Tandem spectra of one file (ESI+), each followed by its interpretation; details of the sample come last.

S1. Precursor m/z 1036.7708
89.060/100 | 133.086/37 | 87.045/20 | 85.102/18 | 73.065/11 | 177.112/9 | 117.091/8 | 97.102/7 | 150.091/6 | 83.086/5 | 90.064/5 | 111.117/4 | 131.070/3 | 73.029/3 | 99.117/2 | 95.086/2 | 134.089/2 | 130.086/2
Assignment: Ion C52H110NO18+, likely [M+NH4]+ of C52H106O18; structure open. Confidence 0.83. Retention time: 652 s.
Fragment ions: m/z 73.065 C4H9O+; m/z 83.086 C6H11+; m/z 85.102 C6H13+; m/z 87.045 C4H7O2+; m/z 89.060 C4H9O2+; m/z 97.102 C7H13+; m/z 117.091 C6H13O2+; m/z 150.091 C9H12NO+; m/z 177.112 C8H17O4+
Structure candidates for C52H106O18 [M+NH4]+, most likely first: CCCCCCCCCCCCCCCCCCOCCOCCOCCOCCOCCOCCOCCOCCOCCOCCOCCOCCOCCOCCOCCOCCOCCO, p=48%; something else, p=52%

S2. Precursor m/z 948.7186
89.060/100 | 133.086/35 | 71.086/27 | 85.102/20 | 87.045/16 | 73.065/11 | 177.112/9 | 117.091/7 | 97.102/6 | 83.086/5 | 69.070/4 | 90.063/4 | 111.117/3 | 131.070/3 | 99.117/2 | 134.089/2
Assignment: Ion C48H102NO16+, likely [M+NH4]+ of C48H98O16; structure open. Confidence 0.87. Retention time: 653 s.
Fragment ions: m/z 69.070 C5H9+; m/z 71.086 C5H11+; m/z 73.065 C4H9O+; m/z 83.086 C6H11+; m/z 85.102 C6H13+; m/z 87.045 C4H7O2+; m/z 89.060 C4H9O2+; m/z 97.102 C7H13+; m/z 117.091 C6H13O2+; m/z 177.112 C8H17O4+
Structure candidates for C48H98O16 [M+NH4]+, most likely first: CCCCCCCCCCCCCCCCCCOCCOCCOCCOCCOCCOCCOCCOCCOCCOCCOCCOCCOCCOCCOCCO, p=48%; something else, p=52%

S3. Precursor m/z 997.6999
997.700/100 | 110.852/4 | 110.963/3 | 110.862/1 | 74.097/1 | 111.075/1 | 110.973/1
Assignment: Tentative composition C50H102NaO17+. This ion alone may not settle the call. Retention time: 653 s.

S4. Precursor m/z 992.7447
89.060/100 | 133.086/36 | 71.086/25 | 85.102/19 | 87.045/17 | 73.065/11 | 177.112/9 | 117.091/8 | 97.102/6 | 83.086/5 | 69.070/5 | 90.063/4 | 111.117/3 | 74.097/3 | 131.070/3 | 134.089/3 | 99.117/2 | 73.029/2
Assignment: [M+NH4]+ of C50H102O17; a weak lead is CCCCCCCCCCCCCCCCCCOCCOCCOCCOCCOCCOCCOCCOCCOCCOCCOCCOCCOCCOCCOCCOCCO or something close to it. Confidence 0.51. Retention time: 654 s.
Fragment ions: m/z 69.070 C5H9+; m/z 71.086 C5H11+; m/z 73.065 C4H9O+; m/z 83.086 C6H11+; m/z 85.102 C6H13+; m/z 87.045 C4H7O2+; m/z 89.060 C4H9O2+; m/z 97.102 C7H13+; m/z 117.091 C6H13O2+; m/z 177.112 C8H17O4+
Structure candidates for C50H102O17 [M+NH4]+, most likely first: CCCCCCCCCCCCCCCCCCOCCOCCOCCOCCOCCOCCOCCOCCOCCOCCOCCOCCOCCOCCOCCOCCO, p=51%; CC(C)CCCCCCCCCCCCCCCOCCOCCOCCOCCOCCOCCOCCOCCOCCOCCOCCOCCOCCOCCOCCOCCO, p=4%; something else, p=45%

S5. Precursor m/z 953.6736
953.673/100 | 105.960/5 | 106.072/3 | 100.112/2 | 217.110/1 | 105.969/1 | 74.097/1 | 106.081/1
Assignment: Tentative composition C48H98NaO16+. This ion alone may not settle the call. Retention time: 654 s.

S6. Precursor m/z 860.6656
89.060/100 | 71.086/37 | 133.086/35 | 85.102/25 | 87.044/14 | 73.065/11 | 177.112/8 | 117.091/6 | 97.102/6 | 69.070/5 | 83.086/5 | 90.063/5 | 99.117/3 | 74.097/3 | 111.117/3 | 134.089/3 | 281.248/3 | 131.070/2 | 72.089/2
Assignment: [M+NH4]+ of C44H90O14; a weak lead is CCCCCCCCCCCCCCCCCCOCCOCCOCCOCCOCCOCCOCCOCCOCCOCCOCCOCCOCCO or something close to it. Confidence 0.50. Retention time: 654 s.
Fragment ions: m/z 69.070 C5H9+; m/z 71.086 C5H11+; m/z 73.065 C4H9O+; m/z 83.086 C6H11+; m/z 85.102 C6H13+; m/z 87.044 C4H7O2+; m/z 89.060 C4H9O2+; m/z 97.102 C7H13+; m/z 117.091 C6H13O2+; m/z 177.112 C8H17O4+
Structure candidates for C44H90O14 [M+NH4]+, most likely first: CCCCCCCCCCCCCCCCCCOCCOCCOCCOCCOCCOCCOCCOCCOCCOCCOCCOCCOCCO, p=50%; something else, p=50%

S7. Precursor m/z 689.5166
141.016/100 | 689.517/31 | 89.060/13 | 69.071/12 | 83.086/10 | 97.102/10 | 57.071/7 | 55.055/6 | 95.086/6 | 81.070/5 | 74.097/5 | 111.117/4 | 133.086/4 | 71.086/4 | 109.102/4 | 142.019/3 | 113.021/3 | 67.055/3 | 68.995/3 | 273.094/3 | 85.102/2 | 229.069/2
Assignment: Ion C36H74NaO10+, likely [M+Na]+ of C36H74O10; structure open. This ion alone may not settle the call. Confidence 0.78. Retention time: 654 s.
Fragment ions: m/z 55.055 C4H7+; m/z 57.071 C4H9+; m/z 69.071 C5H9+; m/z 81.070 C6H9+; m/z 83.086 C6H11+; m/z 95.086 C7H11+; m/z 97.102 C7H13+; m/z 111.117 C8H15+; m/z 689.517 precursor

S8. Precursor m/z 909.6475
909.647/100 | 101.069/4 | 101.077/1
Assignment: Composition C46H94NaO15+; not identified further. This ion alone may not settle the call. Retention time: 654 s.

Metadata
Source given for the study: environmental samples
MS platform: Q Exactive HF
Preparation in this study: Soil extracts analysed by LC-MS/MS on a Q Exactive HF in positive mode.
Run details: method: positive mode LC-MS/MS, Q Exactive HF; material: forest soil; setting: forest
Title: Tuebingen Forest Soil Meta-Metabolome
